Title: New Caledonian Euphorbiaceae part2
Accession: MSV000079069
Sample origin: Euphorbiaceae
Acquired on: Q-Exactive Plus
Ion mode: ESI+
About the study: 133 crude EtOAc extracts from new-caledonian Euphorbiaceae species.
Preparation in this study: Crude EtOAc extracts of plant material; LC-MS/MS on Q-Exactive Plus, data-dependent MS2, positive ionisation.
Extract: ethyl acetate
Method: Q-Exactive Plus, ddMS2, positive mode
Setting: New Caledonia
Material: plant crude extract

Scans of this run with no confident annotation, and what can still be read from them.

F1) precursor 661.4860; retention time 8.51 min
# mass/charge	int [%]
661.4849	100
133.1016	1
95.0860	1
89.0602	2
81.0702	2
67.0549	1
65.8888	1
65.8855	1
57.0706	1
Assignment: By mass alone: 95.0860 C7H11+, 89.0602 C4H9O2+, 81.0702 C6H9+, 67.0549 C5H7+, 57.0706 C4H9+. Often a marker: 89.0602 (polyethylene glycol unit); isomers are possible. No formula scored well. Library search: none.

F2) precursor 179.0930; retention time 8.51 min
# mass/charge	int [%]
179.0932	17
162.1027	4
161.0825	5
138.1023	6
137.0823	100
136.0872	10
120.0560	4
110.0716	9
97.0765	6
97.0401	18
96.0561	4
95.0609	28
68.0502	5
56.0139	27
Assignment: By mass alone: 161.0825 C8H9N4+, 137.0823 C6H9N4+, 136.0872 C7H10N3+, 110.0716 C5H8N3+, 97.0765 C5H9N2+, 97.0401 C4H5N2O+, 95.0609 C5H7N2+, 68.0502 C4H6N+. No formula scored well. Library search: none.

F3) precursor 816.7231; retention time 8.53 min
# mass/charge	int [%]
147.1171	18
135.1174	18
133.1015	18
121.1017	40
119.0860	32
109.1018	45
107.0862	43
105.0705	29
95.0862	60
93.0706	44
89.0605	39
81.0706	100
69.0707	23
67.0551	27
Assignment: By mass alone: 147.1171 C11H15+, 119.0860 C9H11+, 109.1018 C8H13+, 107.0862 C8H11+, 105.0705 C8H9+, 95.0862 C7H11+, 93.0706 C7H9+, 89.0605 C4H9O2+, 81.0706 C6H9+. Often a marker: 89.0605 (polyethylene glycol unit); isomers are possible. No formula scored well. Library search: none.

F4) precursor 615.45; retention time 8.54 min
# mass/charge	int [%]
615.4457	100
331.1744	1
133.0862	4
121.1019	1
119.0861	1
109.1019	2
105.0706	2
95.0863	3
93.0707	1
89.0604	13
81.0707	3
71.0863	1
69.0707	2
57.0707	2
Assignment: By mass alone: 119.0861 C9H11+, 109.1019 C8H13+, 105.0706 C8H9+, 95.0863 C7H11+, 93.0707 C7H9+, 89.0604 C4H9O2+, 71.0863 C5H11+. Often a marker: 89.0604 (polyethylene glycol unit); isomers are possible. No formula scored well. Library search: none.

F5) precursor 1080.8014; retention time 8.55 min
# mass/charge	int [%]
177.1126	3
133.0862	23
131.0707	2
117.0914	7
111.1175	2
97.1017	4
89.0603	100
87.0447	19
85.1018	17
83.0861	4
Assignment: By mass alone: 117.0914 C6H13O2+, 89.0603 C4H9O2+, 87.0447 C4H7O2+, 85.1018 C6H13+. Often a marker: 89.0603 (polyethylene glycol unit); isomers are possible. No formula scored well. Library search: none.

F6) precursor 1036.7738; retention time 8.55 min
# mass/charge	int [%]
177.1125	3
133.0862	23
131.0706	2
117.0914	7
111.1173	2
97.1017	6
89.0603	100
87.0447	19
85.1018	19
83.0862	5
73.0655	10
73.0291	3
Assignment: By mass alone: 117.0914 C6H13O2+, 97.1017 C7H13+, 89.0603 C4H9O2+, 87.0447 C4H7O2+, 85.1018 C6H13+, 73.0655 C4H9O+. Often a marker: 89.0603 (polyethylene glycol unit); isomers are possible. No formula scored well. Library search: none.

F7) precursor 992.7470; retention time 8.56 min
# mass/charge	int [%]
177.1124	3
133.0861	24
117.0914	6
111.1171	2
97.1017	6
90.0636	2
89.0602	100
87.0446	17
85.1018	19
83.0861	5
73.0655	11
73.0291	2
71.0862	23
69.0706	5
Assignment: By mass alone: 117.0914 C6H13O2+, 97.1017 C7H13+, 89.0602 C4H9O2+, 87.0446 C4H7O2+, 85.1018 C6H13+, 73.0655 C4H9O+, 71.0862 C5H11+. Often a marker: 89.0602 (polyethylene glycol unit); isomers are possible. No formula scored well. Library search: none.

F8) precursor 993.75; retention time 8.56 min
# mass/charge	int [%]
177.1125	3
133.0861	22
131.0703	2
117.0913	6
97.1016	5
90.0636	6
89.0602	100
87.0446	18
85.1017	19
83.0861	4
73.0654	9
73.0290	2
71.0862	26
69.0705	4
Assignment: C50H106NO17+; most likely C50H102O17 as [M+NH4]+. No structure assigned. The selected precursor is its M+1 isotope peak.

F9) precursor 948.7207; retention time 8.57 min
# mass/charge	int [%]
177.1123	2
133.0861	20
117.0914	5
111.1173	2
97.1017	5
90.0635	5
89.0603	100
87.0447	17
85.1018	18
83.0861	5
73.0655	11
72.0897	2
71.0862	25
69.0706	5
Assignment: By mass alone: 89.0603 C4H9O2+, 87.0447 C4H7O2+, 85.1018 C6H13+, 73.0655 C4H9O+, 71.0862 C5H11+. Often a marker: 89.0603 (polyethylene glycol unit); isomers are possible. No formula scored well. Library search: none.

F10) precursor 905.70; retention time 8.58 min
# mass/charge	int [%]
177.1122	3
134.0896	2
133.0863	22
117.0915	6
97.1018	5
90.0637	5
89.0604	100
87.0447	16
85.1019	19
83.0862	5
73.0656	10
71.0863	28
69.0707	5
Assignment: C46H98NO15+; most likely C46H94O15 as [M+NH4]+. No structure assigned. Class: Organooxygen compounds. The selected precursor is its M+1 isotope peak.

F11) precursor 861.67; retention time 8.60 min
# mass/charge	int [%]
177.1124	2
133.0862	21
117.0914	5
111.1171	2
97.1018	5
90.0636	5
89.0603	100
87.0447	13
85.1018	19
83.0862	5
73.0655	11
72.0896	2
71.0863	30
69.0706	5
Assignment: C44H94NO14+; most likely C44H90O14 as [M+NH4]+. No structure assigned. The selected precursor is its M+1 isotope peak.

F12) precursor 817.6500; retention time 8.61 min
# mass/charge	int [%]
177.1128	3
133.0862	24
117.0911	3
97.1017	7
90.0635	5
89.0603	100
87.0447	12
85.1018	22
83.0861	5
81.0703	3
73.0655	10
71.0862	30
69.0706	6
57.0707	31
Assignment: By mass alone: 97.1017 C7H13+, 89.0603 C4H9O2+, 87.0447 C4H7O2+, 85.1018 C6H13+, 83.0861 C6H11+, 73.0655 C4H9O+, 71.0862 C5H11+, 69.0706 C5H9+. Often a marker: 89.0603 (polyethylene glycol unit); isomers are possible. No formula scored well. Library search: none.

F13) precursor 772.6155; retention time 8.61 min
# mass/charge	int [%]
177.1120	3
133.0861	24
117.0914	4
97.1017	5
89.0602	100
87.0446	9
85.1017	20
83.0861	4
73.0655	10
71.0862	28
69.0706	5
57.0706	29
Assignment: By mass alone: 97.1017 C7H13+, 89.0602 C4H9O2+, 87.0446 C4H7O2+, 85.1017 C6H13+, 73.0655 C4H9O+, 71.0862 C5H11+. Often a marker: 89.0602 (polyethylene glycol unit); isomers are possible. No formula scored well. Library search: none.

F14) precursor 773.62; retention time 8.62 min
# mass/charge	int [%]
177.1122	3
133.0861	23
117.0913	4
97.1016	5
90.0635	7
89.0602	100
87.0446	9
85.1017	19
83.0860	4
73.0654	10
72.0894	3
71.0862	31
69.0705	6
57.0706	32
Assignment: C40H86NO12+; most likely C40H82O12 as [M+NH4]+. No structure assigned. The selected precursor is its M+1 isotope peak.

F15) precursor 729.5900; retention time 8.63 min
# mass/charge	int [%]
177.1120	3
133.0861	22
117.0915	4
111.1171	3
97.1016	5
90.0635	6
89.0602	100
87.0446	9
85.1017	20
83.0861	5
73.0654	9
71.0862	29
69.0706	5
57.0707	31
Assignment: [M+NH4]+ of C38H78O11; a weak lead is CCCCCCCCCCCCCCCCCCOCCOCCOCCOCCOCCOCCOCCOCCOCCOCCO or something close to it. The selected precursor is its M+1 isotope peak.

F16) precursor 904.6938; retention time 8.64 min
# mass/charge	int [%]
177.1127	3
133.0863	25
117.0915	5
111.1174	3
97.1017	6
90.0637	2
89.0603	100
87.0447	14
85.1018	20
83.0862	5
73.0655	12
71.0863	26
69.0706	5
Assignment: By mass alone: 97.1017 C7H13+, 89.0603 C4H9O2+, 87.0447 C4H7O2+, 85.1018 C6H13+, 73.0655 C4H9O+, 71.0863 C5H11+. Often a marker: 89.0603 (polyethylene glycol unit); isomers are possible. No formula scored well. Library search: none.

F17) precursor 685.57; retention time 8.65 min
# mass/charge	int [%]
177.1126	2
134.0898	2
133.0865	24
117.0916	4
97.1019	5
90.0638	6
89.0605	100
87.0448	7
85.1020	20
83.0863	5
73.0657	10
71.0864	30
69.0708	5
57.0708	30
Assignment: By mass alone: 97.1019 C7H13+, 89.0605 C4H9O2+, 87.0448 C4H7O2+, 85.1020 C6H13+. Often a marker: 89.0605 (polyethylene glycol unit); isomers are possible. No formula scored well. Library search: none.

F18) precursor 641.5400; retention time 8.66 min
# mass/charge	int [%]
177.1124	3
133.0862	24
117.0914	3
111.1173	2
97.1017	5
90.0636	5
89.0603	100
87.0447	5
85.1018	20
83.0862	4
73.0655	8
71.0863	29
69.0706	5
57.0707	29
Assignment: [M+NH4]+ of C34H70O9; a weak lead is CCCCCCCCCCCCCCCCCCOCCOCCOCCOCCOCCOCCOCCOCCO or something close to it. Class: Organooxygen compounds. The selected precursor is its M+1 isotope peak.

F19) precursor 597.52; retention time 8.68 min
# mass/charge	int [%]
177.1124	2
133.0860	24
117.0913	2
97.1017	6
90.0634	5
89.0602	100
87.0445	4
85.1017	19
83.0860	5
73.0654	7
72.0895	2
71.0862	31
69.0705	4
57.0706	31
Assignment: By mass alone: 97.1017 C7H13+, 89.0602 C4H9O2+, 85.1017 C6H13+, 73.0654 C4H9O+, 71.0862 C5H11+, 57.0706 C4H9+. Often a marker: 89.0602 (polyethylene glycol unit); isomers are possible. No formula scored well. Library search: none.

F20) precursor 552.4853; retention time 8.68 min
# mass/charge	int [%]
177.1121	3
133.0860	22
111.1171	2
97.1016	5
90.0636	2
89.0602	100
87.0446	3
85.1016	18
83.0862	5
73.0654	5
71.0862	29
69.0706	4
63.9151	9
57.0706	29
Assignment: By mass alone: 89.0602 C4H9O2+, 85.1016 C6H13+, 71.0862 C5H11+, 57.0706 C4H9+. Often a marker: 89.0602 (polyethylene glycol unit); isomers are possible. No formula scored well. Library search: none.

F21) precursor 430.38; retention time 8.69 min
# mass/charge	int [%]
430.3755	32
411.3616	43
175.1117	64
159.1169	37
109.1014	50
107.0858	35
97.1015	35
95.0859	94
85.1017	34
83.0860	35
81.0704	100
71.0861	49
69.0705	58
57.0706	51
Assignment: By mass alone: 159.1169 C12H15+, 109.1014 C8H13+, 107.0858 C8H11+, 97.1015 C7H13+, 95.0859 C7H11+, 85.1017 C6H13+, 83.0860 C6H11+, 81.0704 C6H9+, 71.0861 C5H11+, 69.0705 C5H9+, 57.0706 C4H9+. No formula scored well. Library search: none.

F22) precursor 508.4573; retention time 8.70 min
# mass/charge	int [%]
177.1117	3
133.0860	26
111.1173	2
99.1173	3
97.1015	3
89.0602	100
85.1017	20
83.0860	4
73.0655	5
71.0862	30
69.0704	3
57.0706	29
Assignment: By mass alone: 89.0602 C4H9O2+, 85.1017 C6H13+, 73.0655 C4H9O+, 71.0862 C5H11+. Often a marker: 89.0602 (polyethylene glycol unit); isomers are possible. No formula scored well. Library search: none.

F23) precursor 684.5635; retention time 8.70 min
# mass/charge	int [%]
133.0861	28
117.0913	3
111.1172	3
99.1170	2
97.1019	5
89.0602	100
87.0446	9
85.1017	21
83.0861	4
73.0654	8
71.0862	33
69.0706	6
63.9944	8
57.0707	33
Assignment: By mass alone: 89.0602 C4H9O2+, 87.0446 C4H7O2+, 85.1017 C6H13+, 73.0654 C4H9O+, 71.0862 C5H11+, 69.0706 C5H9+. Often a marker: 89.0602 (polyethylene glycol unit); isomers are possible. No formula scored well. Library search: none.

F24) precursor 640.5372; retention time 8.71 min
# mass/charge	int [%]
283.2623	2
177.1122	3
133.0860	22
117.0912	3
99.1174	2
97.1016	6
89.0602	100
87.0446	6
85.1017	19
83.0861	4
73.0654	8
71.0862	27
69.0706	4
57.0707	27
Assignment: By mass alone: 97.1016 C7H13+, 89.0602 C4H9O2+, 87.0446 C4H7O2+, 85.1017 C6H13+, 73.0654 C4H9O+, 71.0862 C5H11+. Often a marker: 89.0602 (polyethylene glycol unit); isomers are possible. No formula scored well. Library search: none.

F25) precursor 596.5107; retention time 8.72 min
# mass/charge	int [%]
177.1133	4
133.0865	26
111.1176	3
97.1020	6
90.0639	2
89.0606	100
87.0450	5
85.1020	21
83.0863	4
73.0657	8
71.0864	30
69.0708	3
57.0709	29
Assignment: By mass alone: 97.1020 C7H13+. No formula scored well. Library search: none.

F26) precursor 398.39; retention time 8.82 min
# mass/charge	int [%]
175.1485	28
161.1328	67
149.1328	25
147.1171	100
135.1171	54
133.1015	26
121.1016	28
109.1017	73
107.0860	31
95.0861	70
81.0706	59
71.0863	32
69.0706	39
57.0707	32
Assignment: By mass alone: 161.1328 C12H17+, 149.1328 C11H17+, 147.1171 C11H15+, 109.1017 C8H13+, 107.0860 C8H11+, 95.0861 C7H11+, 81.0706 C6H9+, 71.0863 C5H11+, 69.0706 C5H9+. No formula scored well. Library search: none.

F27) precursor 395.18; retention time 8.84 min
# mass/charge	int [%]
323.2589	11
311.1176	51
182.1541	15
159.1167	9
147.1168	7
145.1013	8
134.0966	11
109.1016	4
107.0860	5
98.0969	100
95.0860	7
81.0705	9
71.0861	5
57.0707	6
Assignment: By mass alone: 159.1167 C12H15+, 147.1168 C11H15+, 145.1013 C11H13+, 134.0966 C9H12N+, 98.0969 C6H12N+, 95.0860 C7H11+, 81.0705 C6H9+. No formula scored well. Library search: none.

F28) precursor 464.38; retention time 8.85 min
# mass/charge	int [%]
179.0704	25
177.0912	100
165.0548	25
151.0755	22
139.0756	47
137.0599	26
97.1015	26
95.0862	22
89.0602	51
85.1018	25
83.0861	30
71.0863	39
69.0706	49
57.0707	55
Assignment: By mass alone: 97.1015 C7H13+, 95.0862 C7H11+, 89.0602 C4H9O2+, 85.1018 C6H13+, 83.0861 C6H11+, 71.0863 C5H11+, 69.0706 C5H9+. Often a marker: 89.0602 (polyethylene glycol unit); isomers are possible. No formula scored well. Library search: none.

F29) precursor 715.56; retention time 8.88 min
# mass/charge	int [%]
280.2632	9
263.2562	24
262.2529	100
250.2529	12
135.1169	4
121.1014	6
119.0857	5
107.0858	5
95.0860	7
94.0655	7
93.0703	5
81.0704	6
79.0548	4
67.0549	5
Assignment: By mass alone: 95.0860 C7H11+, 94.0655 C6H8N+, 93.0703 C7H9+, 81.0704 C6H9+. No formula scored well. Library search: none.
